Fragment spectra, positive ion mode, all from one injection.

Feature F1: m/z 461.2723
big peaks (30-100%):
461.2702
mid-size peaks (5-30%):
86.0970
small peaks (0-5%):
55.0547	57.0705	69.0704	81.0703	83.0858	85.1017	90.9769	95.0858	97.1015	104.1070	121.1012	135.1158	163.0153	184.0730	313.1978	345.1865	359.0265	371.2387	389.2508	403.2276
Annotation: Low-mass fragments fit 121.1012 C9H13+, 104.1070 C5H14NO+, 97.1015 C7H13+, 95.0858 C7H11+, 86.0970 C5H12N+, 85.1017 C6H13+, 83.0858 C6H11+, 81.0703 C6H9+, 69.0704 C5H9+, 57.0705 C4H9+, 55.0547 C4H7+. No formula scored well. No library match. It comes off at 2600 s.

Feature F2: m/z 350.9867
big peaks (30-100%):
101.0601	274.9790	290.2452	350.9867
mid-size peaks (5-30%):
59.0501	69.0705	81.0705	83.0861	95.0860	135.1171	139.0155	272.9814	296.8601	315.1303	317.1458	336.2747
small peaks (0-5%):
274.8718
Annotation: Best ion formula, uncertain: C9H18Cl3NaO4P+. The selected precursor is its M+2 isotope peak. It comes off at 2607 s.

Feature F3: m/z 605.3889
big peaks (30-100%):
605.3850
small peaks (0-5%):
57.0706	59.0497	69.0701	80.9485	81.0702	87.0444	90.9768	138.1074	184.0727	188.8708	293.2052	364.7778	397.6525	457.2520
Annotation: Low-mass fragments fit 87.0444 C4H7O2+, 81.0702 C6H9+, 69.0701 C5H9+, 59.0497 C3H7O+, 57.0706 C4H9+. No formula scored well. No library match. It comes off at 2621 s.

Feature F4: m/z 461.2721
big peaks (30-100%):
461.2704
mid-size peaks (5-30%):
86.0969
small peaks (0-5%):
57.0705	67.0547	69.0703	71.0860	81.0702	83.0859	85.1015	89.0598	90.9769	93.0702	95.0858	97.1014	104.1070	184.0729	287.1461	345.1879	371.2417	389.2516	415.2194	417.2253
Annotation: Low-mass fragments fit 104.1070 C5H14NO+, 97.1014 C7H13+, 95.0858 C7H11+, 93.0702 C7H9+, 89.0598 C4H9O2+, 86.0969 C5H12N+, 85.1015 C6H13+, 83.0859 C6H11+, 81.0702 C6H9+, 71.0860 C5H11+, 69.0703 C5H9+, 67.0547 C5H7+, 57.0705 C4H9+. Possible markers: 104.1070 (choline). No formula scored well. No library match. It comes off at 2643 s.

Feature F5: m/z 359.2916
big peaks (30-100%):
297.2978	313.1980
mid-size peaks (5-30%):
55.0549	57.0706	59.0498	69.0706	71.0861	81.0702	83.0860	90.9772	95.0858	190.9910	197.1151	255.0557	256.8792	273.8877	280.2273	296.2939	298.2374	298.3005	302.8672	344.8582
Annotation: The ion is C22H40NaO2+. This ion alone may not settle the call. It comes off at 2649 s.

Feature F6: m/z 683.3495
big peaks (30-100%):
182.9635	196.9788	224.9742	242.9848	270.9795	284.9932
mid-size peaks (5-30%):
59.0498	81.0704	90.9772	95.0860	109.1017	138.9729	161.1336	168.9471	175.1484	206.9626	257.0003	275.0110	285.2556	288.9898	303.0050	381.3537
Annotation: Low-mass fragments fit 109.1017 C8H13+, 95.0860 C7H11+, 81.0704 C6H9+, 59.0498 C3H7O+. No formula scored well. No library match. It comes off at 2650 s.

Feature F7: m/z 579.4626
big peaks (30-100%):
59.0499 [C3H7O+]	95.0860 [C7H11+]	97.1017 [C7H13+]	109.1016 [C8H13+]	141.1276 [C9H17O+]	155.1066 [C9H15O2+]	223.2056 [C15H27O+]	301.1421	311.2590 [C19H35O3+]
mid-size peaks (5-30%):
57.0707 [C4H9+]	81.0705 [C6H9+]	83.0861 [C6H11+]	85.1019 [C6H13+]	89.0602	90.9770	121.1014 [C9H13+]	125.0963 [C8H13O+]	135.1174 [C10H15+]	229.1948 [C17H25+]	274.8734	382.3545	499.2792
Annotation: Best ion formula, uncertain: C35H63O6+. It comes off at 2654 s.

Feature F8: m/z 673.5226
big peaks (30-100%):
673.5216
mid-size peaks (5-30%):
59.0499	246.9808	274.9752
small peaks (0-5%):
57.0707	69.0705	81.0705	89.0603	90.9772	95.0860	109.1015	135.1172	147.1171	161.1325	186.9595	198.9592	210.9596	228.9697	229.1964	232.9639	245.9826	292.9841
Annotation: Best ion formula, uncertain: C36H74NaO9+. This ion alone may not settle the call. It comes off at 2655 s.

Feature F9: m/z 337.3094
big peaks (30-100%):
57.0707 [C4H9+]	59.0499 [C3H7O+]	69.0706 [C5H9+]	81.0704 [C6H9+]	83.0861 [C6H11+]	87.0446 [C4H7O2+]	95.0860 [C7H11+]	97.1017 [C7H13+]	107.0858 [C8H11+]	109.1014 [C8H13+]	121.1014 [C9H13+]	135.1169 [C10H15+]	238.2165	256.8777	273.2558	276.1909	300.8692	308.8646
mid-size peaks (5-30%):
111.1170 [C8H15+]	149.1324 [C11H17+]	264.8754	296.8584
Annotation: Likely formula C22H40O2 ([M+H]+, ion C22H41O2+). It comes off at 2670 s.

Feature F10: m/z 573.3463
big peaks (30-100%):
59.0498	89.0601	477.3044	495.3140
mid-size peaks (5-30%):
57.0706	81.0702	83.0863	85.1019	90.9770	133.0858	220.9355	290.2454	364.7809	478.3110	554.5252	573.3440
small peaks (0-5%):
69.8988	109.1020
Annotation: Low-mass fragments fit 89.0601 C4H9O2+, 85.1019 C6H13+, 83.0863 C6H11+, 81.0702 C6H9+, 59.0498 C3H7O+, 57.0706 C4H9+. Possible markers: 89.0601 (polyethylene glycol unit). Tentative formulas, best first: C31H49N4O4S+ (score 0.12, explains 78%). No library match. It comes off at 2717 s.

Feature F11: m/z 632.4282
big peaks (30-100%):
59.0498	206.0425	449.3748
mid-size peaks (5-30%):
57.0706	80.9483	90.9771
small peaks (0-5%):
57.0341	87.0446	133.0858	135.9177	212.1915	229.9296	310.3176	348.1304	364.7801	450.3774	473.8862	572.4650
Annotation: Low-mass fragments fit 59.0498 C3H7O+, 57.0706 C4H9+. No formula scored well. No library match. It comes off at 2731 s.

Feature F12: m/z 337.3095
big peaks (30-100%):
57.0707 [C4H9+]	59.0500 [C3H7O+]	69.0705 [C5H9+]	81.0704 [C6H9+]	83.0861 [C6H11+]	95.0859 [C7H11+]	97.1015 [C7H13+]	109.1013 [C8H13+]	135.1169 [C10H15+]	238.2162	256.8791	264.8749	276.1908	300.8688	308.8640
mid-size peaks (5-30%):
60.0815	67.0548 [C5H7+]	71.0860 [C5H11+]	87.0446 [C4H7O2+]	107.0857 [C8H11+]	121.1015 [C9H13+]	296.8589
Annotation: Likely formula C22H40O2 ([M+H]+, ion C22H41O2+). It comes off at 2748 s.

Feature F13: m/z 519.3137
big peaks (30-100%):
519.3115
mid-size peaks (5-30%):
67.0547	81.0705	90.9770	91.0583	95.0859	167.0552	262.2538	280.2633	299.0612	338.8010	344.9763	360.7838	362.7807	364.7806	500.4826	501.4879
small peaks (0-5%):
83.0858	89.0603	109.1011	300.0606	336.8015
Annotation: Reads as siloxane background ion. This scan alone may not settle the call. It comes off at 2765 s.

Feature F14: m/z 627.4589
big peaks (30-100%):
627.4585 [C37H64NaO6+ (precursor)]
mid-size peaks (5-30%):
59.0499 [C3H7O+]	89.0601	139.0152	301.1409 [C16H22NaO4+]
small peaks (0-5%):
57.0342 [C3H5O+]	65.9253	71.0736	80.9483	81.0704 [C6H9+]	87.0443 [C4H7O2+]	90.9767	117.0918 [C6H13O2+]	148.0826	157.8695	268.0115	311.2570 [C17H36NaO3+]	317.2094 [C18H30NaO3+]	336.3548	362.7820	364.7801
Annotation: Best ion formula, uncertain: C37H64NaO6+. It comes off at 2767 s.

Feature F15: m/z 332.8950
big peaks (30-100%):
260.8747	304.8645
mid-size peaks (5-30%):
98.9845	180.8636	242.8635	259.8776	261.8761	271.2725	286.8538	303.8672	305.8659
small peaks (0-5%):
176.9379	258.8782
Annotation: Reads as inorganic or metal-containing ion. It comes off at 2768 s.

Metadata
Species: Bathymodiolus azoricus
Instrument: Q Exactive
Study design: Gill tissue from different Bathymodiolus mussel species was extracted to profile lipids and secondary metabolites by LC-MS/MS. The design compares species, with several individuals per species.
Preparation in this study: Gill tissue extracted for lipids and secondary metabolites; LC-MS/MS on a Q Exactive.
Material: gill tissue
Data set: Bathymodiolus comp
